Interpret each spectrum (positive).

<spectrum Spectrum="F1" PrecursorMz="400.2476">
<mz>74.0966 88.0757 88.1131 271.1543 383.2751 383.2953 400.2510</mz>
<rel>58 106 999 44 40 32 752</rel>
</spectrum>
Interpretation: Small ions: 88.0757 C4H10NO+, 74.0966 C4H12N+. RT 11.2 min.

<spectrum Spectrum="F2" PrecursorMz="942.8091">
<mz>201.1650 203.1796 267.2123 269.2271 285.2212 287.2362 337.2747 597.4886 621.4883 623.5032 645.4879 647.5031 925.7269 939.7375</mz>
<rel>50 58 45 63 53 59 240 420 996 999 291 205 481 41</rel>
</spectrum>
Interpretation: Ion formula C57H109NNaO7+; adduct and structure open. This ion alone may not settle the call. RT 9.7 min.

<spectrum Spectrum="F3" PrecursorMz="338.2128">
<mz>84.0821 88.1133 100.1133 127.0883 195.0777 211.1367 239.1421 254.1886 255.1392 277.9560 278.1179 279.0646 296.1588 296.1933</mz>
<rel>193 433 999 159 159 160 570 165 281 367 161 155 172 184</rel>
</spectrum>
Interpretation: No annotation. RT 11.3 min.

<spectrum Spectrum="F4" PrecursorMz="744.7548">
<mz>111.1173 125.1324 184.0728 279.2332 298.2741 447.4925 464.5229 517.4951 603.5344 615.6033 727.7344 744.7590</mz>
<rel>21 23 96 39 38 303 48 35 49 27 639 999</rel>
<annotation>"" "" "" "C18H31O2+" "C18H36NO2+" "C32H63+" "" "C35H65O2+" "" "" "C50H95O2+" "C50H98NO2+ (precursor)"</annotation>
</spectrum>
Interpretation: Likely formula C50H94O2 ([M+NH4]+, ion C50H98NO2+). Estimated probability 0.80. RT 11.4 min.
Possible structures for C50H94O2 [M+NH4]+ (probability): dotriacontyl (9Z,12Z,15Z)-octadeca-9,12,15-trienoate, CCC=CCC=CCC=CCCCCCCCC(=O)OCCCCCCCCCCCCCCCCCCCCCCCCCCCCCCCC (0.28) | CCC=CCC=CCC=CCCCCCCCC(=O)OCCCCCCCCCCCCCCCCCCCCCCCCCCCCC(C)CC (0.08) | CCC=CCC=CCC=CCCCCCCCC(=O)OCCCCCCCCCCCCCCCCCCCCCCCCCCCCCC(C)C (0.07) | not listed (0.57)

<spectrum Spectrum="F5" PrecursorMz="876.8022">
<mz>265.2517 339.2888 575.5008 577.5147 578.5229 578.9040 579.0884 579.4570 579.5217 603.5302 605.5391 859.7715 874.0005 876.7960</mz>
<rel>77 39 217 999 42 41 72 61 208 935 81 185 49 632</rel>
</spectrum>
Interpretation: Ion formula C55H106NO6+; adduct and structure open. A better scan would help confirm this. RT 10.5 min.

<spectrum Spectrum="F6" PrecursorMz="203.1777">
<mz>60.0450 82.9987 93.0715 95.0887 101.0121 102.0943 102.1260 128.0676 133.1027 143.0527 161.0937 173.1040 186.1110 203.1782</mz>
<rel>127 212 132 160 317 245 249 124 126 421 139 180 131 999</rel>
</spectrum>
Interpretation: The ion at 102.0943 would be the monomer if this is a proton-bound dimer. Small ions: 60.0450 C2H6NO+. RT 10.7 min.

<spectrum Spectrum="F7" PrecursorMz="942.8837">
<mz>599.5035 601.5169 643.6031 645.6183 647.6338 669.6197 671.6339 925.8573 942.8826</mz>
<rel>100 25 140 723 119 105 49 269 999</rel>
<annotation>"" "" "C43H79O3+" "C43H81O3+" "C43H83O3+" "C45H81O3+" "C45H83O3+" "C61H113O5+" "C61H116NO5+ (precursor)"</annotation>
</spectrum>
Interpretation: Ion formula probably C61H116NO5+. RT 11.2 min.

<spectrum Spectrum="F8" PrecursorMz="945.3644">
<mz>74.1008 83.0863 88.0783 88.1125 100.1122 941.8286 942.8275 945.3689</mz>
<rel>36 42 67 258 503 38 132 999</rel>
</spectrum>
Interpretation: Small ions: 100.1122 C6H14N+, 88.1125 C5H14N+, 83.0863 C6H11+. RT 10.4 min.

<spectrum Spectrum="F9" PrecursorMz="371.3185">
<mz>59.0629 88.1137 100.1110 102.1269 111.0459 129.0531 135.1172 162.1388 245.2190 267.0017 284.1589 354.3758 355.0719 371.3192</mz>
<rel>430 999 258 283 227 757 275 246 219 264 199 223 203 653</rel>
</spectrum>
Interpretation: Small ions: 135.1172 C10H15+, 102.1269 C6H16N+. RT 11.4 min.

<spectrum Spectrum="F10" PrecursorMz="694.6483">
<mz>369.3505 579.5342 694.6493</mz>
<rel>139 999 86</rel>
<annotation>"C27H45+" "C40H69NO+•" "C47H84NO2+ (precursor)"</annotation>
</spectrum>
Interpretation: Ion formula C47H84NO2+; adduct and structure open. Class: Steroids and steroid derivatives. A better scan would help confirm this. Estimated probability 0.98. RT 11.0 min.

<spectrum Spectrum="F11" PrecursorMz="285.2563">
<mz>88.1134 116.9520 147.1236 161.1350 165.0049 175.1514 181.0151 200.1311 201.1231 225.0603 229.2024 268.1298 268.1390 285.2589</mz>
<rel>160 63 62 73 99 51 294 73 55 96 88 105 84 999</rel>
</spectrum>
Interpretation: Unassigned. RT 10.7 min.

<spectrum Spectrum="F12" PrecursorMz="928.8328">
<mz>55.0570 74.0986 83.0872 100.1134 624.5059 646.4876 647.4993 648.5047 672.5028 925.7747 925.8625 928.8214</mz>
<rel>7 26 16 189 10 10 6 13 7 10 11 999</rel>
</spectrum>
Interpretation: Ion formula probably C59H110NO6+. A better scan would help confirm this. RT 10.1 min.

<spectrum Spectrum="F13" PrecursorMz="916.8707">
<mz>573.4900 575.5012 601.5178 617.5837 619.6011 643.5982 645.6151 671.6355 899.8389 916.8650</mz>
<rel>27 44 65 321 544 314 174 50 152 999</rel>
<annotation>"" "C37H67O4+" "" "C41H77O3+" "C41H79O3+" "" "C43H81O3+" "C45H83O3+" "C59H111O5+" "C59H114NO5+ (precursor)"</annotation>
</spectrum>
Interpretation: Ion formula probably C59H114NO5+. RT 11.2 min.

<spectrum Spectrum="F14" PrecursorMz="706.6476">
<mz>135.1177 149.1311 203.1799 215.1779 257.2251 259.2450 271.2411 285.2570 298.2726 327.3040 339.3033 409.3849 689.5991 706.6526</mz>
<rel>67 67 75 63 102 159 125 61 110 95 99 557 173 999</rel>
<annotation>"C10H15+" "" "C15H23+" "" "C19H29+" "" "C20H31+" "C21H33+" "C18H36NO2+" "C24H39+" "C25H39+" "C30H49+" "" "C48H84NO2+ (precursor)"</annotation>
</spectrum>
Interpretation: Likely formula C48H80O2 ([M+NH4]+, ion C48H84NO2+). A better scan would help confirm this. Estimated probability 0.73. RT 9.8 min.
Possible structures for C48H80O2 [M+NH4]+ (probability): CCCCCC=CCC=CCCCCCCCCCC(=O)OC1CCC2(C)C(=CCC3C2CCC2(C)C(C(C)C=CC(C)C(C)C)CCC32)C1 (0.33) | C=C(C)C1CCC2(C)CCC3(C)C(CCC4C5(C)CCC(OC(=O)CCCCCCCC=CCC=CCCCCC)C(C)(C)C5CCC43C)C12 (0.05) | SE 28:1/20:3, CCCCCC=CCC=CCC=CCCCCCCC(=O)OC1CCC2(C)C(=CCC3C2CCC2(C)C(C(C)CCC(C)C(C)C)CCC32)C1 (0.03) | not listed (0.59)

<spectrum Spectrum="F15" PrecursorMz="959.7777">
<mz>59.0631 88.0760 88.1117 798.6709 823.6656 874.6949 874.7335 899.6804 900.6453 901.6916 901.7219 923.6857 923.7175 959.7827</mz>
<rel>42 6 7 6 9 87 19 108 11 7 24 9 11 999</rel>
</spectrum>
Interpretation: Ion formula probably C61H103N2O6+. This ion alone may not settle the call. RT 9.8 min.

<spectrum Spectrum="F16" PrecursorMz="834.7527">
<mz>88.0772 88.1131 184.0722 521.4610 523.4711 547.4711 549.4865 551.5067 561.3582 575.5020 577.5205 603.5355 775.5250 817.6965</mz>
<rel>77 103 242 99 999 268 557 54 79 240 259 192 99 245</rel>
<annotation>"" "" "C9H12O4+•" "" "C33H63O4+" "C35H63O4+" "C35H65O4+" "C35H67O4+" "" "C37H67O4+" "C37H69O4+" "C39H71O4+" "" ""</annotation>
</spectrum>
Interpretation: Ion formula probably C52H100NO6+. Estimated probability 0.63. RT 9.6 min.

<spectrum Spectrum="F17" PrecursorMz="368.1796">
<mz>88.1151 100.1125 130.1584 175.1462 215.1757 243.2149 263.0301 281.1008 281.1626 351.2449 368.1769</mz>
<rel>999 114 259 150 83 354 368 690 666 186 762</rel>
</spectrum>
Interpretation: Small ions: 130.1584 C8H20N+, 100.1125 C6H14N+. RT 10.9 min.

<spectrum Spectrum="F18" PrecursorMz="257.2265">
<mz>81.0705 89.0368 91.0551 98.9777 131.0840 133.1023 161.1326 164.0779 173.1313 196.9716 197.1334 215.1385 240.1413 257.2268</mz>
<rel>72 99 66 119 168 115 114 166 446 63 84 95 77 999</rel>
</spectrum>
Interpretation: Ion formula C19H29+; adduct and structure open. A better scan would help confirm this. RT 10.7 min.

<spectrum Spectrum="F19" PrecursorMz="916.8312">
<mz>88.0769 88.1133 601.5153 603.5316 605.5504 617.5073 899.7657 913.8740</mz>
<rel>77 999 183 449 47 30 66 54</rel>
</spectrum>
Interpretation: Ion formula C58H110NO6+; adduct and structure open. A better scan would help confirm this. RT 10.1 min.

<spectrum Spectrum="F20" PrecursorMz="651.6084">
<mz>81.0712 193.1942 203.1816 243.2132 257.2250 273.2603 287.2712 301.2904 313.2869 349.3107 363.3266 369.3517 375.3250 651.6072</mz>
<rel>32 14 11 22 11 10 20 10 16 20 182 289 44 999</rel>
<annotation>"" "C14H25+" "" "" "" "" "" "" "" "C23H41O2+" "C24H43O2+" "C27H45+" "C25H43O2+" "C45H79O2+ (precursor)"</annotation>
</spectrum>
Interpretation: Tentatively the lipid CE 18:1 (C45H78O2, [M+H]+). Estimated probability 0.60. RT 10.8 min.

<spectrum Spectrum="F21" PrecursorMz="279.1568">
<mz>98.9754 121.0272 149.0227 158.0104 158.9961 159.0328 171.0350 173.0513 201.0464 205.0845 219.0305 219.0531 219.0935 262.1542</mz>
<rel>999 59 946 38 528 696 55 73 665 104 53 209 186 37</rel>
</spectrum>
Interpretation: Probably not a sample metabolite as such: calcium adduct ion, CaC10H27N2O4+. Estimated probability 0.73. RT 11.2 min.

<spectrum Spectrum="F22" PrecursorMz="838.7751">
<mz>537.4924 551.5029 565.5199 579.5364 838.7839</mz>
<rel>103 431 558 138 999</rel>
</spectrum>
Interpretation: Ion formula probably C52H102NO6+. RT 10.6 min.

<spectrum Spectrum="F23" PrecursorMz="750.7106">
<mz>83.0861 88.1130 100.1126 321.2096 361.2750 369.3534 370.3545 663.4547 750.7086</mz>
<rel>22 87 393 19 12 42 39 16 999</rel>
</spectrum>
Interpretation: Small ions: 100.1126 C6H14N+, 88.1130 C5H14N+, 83.0861 C6H11+. RT 10.9 min.

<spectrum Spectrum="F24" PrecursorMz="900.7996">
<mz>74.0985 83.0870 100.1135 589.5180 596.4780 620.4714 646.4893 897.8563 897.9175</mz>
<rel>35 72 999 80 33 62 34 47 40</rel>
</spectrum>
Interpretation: Ion formula C57H106NO6+; adduct and structure open. A better scan would help confirm this. RT 9.9 min.

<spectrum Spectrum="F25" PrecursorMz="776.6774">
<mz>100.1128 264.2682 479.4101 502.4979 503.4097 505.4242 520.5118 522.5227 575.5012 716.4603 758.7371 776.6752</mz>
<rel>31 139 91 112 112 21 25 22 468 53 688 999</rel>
<annotation>"" "C18H34N+" "C30H55O4+" "C34H64NO+" "C32H55O4+" "" "" "" "C37H67O4+" "" "" "C48H90NO6+ (precursor)"</annotation>
</spectrum>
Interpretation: Ion formula C48H90NO6+; adduct and structure open. Class: Glycerolipids. Estimated probability 0.94. RT 9.5 min.

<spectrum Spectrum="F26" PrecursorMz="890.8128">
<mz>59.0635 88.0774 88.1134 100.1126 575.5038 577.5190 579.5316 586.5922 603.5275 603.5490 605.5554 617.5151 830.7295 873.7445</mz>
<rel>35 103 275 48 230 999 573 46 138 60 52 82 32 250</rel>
<annotation>"" "" "" "" "C37H67O4+" "C37H69O4+" "C37H71O4+" "C40H76NO+" "" "" "" "" "" ""</annotation>
</spectrum>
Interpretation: Ion formula C56H108NO6+; adduct and structure open. Class: Glycerolipids. A better scan would help confirm this. Estimated probability 0.95. RT 10.1 min.

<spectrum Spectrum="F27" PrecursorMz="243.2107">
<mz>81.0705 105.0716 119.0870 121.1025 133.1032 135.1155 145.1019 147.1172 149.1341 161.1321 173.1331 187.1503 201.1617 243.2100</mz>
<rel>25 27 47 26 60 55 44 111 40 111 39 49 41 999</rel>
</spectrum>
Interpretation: Ion formula C18H27+; adduct and structure open. A better scan would help confirm this. RT 10.9 min.

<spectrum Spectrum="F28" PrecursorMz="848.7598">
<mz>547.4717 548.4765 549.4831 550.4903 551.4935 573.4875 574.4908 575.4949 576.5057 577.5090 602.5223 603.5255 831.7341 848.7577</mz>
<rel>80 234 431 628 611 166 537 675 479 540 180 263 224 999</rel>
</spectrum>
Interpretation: Ion formula C53H100NO6+; adduct and structure open. The selected precursor is its M+2 isotope peak. RT 10.1 min.

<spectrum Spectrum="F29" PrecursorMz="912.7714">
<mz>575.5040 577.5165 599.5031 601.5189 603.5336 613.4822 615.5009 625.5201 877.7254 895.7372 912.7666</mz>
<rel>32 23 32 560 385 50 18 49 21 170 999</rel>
<annotation>"C37H67O4+" "C37H69O4+" "C39H67O4+" "C39H69O4+" "C39H71O4+" "C39H65O5+" "" "C41H69O4+" "" "C57H99O7+" "C57H102NO7+ (precursor)"</annotation>
</spectrum>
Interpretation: Ion formula probably C57H102NO7+. RT 9.8 min.

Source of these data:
Species: Homo sapiens
Method: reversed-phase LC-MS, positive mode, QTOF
Clinical group: scleroderma, high risk, normal pulmonary pressures
Treatment: peak exercise
Material: plasma
Data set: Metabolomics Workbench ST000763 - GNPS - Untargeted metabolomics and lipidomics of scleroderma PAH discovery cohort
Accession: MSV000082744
